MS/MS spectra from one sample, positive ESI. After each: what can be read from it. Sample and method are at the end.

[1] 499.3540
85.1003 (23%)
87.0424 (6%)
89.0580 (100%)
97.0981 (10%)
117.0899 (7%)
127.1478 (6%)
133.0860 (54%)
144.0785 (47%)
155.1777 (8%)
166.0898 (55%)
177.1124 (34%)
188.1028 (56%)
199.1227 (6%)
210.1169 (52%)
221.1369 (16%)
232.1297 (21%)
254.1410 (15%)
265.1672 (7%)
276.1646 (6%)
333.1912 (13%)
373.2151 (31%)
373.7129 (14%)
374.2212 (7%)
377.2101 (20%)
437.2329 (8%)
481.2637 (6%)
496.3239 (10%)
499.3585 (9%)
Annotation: By mass alone: 133.0860 C6H13O3+, 127.1478 C9H19+, 85.1003 C6H13+. Commonly read as 133.0860 (polyethylene glycol unit), though other structures fit. Retention 8.1 min.

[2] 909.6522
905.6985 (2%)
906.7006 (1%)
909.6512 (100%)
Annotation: Tentative composition C46H94NaO15+. This ion alone may not settle the call. Retention 8.1 min.

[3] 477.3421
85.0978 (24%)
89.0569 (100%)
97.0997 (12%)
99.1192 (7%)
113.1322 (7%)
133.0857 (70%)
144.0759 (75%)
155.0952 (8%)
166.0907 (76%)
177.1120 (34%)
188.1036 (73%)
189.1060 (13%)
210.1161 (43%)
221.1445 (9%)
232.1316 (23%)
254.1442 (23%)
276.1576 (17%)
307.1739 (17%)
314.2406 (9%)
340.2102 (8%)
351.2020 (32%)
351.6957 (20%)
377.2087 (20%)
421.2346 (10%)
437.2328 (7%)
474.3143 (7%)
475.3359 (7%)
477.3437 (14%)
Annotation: By mass alone: 144.0759 C5H10N3O2+, 133.0857 C6H13O3+, 113.1322 C8H17+. Commonly read as 133.0857 (polyethylene glycol unit), though other structures fit. Retention 8.1 min.

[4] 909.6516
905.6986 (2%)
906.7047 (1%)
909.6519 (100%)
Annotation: Tentative composition C46H94NaO15+. This ion alone may not settle the call. Retention 8.1 min.

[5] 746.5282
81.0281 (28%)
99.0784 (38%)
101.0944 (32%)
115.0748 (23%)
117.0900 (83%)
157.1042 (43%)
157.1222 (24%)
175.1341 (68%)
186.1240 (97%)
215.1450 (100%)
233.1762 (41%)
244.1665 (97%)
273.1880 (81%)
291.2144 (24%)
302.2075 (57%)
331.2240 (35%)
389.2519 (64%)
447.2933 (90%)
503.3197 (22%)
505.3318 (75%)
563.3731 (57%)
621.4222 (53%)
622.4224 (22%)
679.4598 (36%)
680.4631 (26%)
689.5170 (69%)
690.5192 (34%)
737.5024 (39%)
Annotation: By mass alone: 157.1222 C9H17O2+. Retention 8.1 min.

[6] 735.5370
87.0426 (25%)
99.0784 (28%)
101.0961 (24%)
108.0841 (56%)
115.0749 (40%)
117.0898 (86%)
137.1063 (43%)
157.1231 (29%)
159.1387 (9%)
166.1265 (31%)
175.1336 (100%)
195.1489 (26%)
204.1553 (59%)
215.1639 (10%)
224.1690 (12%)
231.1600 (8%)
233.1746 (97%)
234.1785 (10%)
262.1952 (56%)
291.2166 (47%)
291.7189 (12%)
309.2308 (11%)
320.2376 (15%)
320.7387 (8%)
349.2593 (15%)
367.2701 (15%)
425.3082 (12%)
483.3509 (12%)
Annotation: By mass alone: 137.1063 C8H13N2+, 101.0961 C6H13O+. Retention 8.1 min.

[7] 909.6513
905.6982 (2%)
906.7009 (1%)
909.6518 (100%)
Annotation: Tentative composition C46H94NaO15+. This ion alone may not settle the call. Retention 8.2 min.

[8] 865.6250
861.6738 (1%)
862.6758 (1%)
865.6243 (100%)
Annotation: Tentative composition C44H90NaO14+. This ion alone may not settle the call. Retention 8.2 min.

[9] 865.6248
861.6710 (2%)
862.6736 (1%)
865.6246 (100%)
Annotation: Tentative composition C44H90NaO14+. This ion alone may not settle the call. Retention 8.2 min.

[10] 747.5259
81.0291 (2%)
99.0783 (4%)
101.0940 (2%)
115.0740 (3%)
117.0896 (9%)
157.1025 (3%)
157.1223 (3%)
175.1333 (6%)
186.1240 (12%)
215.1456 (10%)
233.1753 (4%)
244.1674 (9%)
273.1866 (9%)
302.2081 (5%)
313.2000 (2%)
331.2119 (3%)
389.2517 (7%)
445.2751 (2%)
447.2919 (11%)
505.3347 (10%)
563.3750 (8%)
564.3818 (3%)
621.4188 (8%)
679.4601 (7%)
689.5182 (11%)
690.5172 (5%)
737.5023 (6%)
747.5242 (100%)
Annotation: Losses from the precursor: C5H8 to 679.4601. By mass alone: 157.1223 C9H17O2+. Retention 8.2 min.

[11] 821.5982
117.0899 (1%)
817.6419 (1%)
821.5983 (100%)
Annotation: Tentative composition C42H86NaO13+. This ion alone may not settle the call. Retention 8.2 min.

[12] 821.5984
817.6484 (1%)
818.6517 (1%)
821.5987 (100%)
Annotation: Tentative composition C42H86NaO13+. This ion alone may not settle the call. Retention 8.2 min.

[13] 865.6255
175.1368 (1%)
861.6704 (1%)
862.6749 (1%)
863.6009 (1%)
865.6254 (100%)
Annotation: Tentative composition C44H90NaO14+. This ion alone may not settle the call. Retention 8.2 min.

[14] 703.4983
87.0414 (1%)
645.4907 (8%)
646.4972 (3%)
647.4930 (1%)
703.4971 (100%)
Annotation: [M+Na]+ of C36H72O11; a weak lead is CCCCCCCCCCCCCCCCCCOCCOCCOCCOCCOCCOCCOCCOCCOCC(=O)O or something close to it. Confidence 0.51. Retention 8.2 min.
Candidates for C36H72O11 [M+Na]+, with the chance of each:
  CCCCCCCCCCCCCCCCCCOCCOCCOCCOCCOCCOCCOCCOCCOCC(=O)O: 0.51
  none of these: 0.49

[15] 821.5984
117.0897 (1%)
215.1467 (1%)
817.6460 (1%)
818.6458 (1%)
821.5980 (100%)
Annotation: Tentative composition C42H86NaO13+. This ion alone may not settle the call. Retention 8.2 min.

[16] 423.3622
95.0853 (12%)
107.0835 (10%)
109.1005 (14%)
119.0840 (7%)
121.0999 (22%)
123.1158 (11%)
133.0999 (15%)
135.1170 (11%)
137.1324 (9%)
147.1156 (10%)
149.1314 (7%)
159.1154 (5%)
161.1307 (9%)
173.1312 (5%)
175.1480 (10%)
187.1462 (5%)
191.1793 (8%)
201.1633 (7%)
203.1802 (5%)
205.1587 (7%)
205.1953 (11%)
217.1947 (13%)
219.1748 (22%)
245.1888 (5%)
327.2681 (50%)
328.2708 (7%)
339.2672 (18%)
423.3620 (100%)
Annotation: C30H47O+; most likely C30H46O as [M+H]+. No structure assigned. Confidence 0.84. Retention 8.2 min.
Fragment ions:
  m/z 95.0853 C7H11+
  m/z 109.1005 C8H13+
  m/z 123.1158 C9H15+
  m/z 135.1170 C10H15+
  m/z 137.1324 C10H17+
  m/z 147.1156 C11H15+
  m/z 149.1314 C11H17+
  m/z 173.1312 C13H17+
  m/z 175.1480 C13H19+
  m/z 191.1793 C14H23+
  m/z 201.1633 C15H21+
  m/z 205.1587 C14H21O+
  m/z 205.1953 C15H25+
  m/z 217.1947 C16H25+
  m/z 219.1748 C15H23O+
  m/z 245.1888 C17H25O+ (loss of C13H22)
  m/z 327.2681 C23H35O+ (loss of C7H12)
  m/z 339.2672 C24H35O+ (loss of C6H12)
  m/z 423.3620 precursor

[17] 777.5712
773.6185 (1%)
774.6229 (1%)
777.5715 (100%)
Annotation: Tentative composition C40H82NaO12+. This ion alone may not settle the call. Retention 8.2 min.

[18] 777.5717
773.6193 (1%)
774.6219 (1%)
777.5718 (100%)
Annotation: Tentative composition C40H82NaO12+. This ion alone may not settle the call. Retention 8.2 min.

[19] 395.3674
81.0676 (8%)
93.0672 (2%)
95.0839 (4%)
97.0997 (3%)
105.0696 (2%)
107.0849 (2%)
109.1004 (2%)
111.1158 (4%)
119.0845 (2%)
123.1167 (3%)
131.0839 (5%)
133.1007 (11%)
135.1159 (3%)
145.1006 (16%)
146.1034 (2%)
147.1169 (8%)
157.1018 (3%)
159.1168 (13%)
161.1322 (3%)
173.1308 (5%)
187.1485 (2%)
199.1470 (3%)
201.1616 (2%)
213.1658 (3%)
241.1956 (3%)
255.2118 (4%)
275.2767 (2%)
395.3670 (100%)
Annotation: Tentative composition C29H47+. Confidence 0.88. Retention 8.2 min.
Candidates, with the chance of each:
  Ikshusterol, CCC(CCC(C)C1CCC2C3C(O)C=C4CC(O)CCC4(C)C3CCC12C)C(C)C as [M+H-2H2O]+: 0.19
  Stigmast-4-ene-3,6-diol, CCC(CCC(C)C1CCC2C3CC(O)C4=CC(O)CCC4(C)C3CCC12C)C(C)C as [M+H-2H2O]+: 0.04
  CCC(CCC(C)C1CCC2C3C=CC4=CC=CCC4(C)C3CCC12C)C(C)C as [M+H]+: 0.04
  none of these: 0.73
Fragment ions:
  m/z 105.0696 C8H9+
  m/z 107.0849 C8H11+
  m/z 109.1004 C8H13+
  m/z 111.1158 C8H15+
  m/z 119.0845 C9H11+
  m/z 123.1167 C9H15+
  m/z 133.1007 C10H13+
  m/z 135.1159 C10H15+
  m/z 145.1006 C11H13+
  m/z 147.1169 C11H15+
  m/z 157.1018 C12H13+
  m/z 159.1168 C12H15+
  m/z 161.1322 C12H17+
  m/z 187.1485 C14H19+
  m/z 199.1470 C15H19+ (loss of C14H28)
  m/z 241.1956 C18H25+ (loss of C11H22)
  m/z 395.3670 precursor
